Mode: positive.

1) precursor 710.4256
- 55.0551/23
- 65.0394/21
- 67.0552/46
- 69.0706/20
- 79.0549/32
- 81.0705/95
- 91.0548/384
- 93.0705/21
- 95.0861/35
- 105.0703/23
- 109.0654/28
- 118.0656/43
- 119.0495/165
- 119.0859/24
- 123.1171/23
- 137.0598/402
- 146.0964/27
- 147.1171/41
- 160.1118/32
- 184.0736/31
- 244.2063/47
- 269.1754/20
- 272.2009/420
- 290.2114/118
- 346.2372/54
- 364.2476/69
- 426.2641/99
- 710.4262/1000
Low-mass fragments fit 147.1171 C11H15+, 118.0656 C8H8N+, 95.0861 C7H11+, 91.0548 C7H7+, 81.0705 C6H9+. Ranked ion formulas (unconfirmed): C41H60NO9+ 0.35. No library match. Energy setting: 27.5.

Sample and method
Source given for the study: Erythrina variegata
Instrument: Q Exactive
Study: Reference metabolome of Erythrina variegata, several tissues, redundant spectra removed
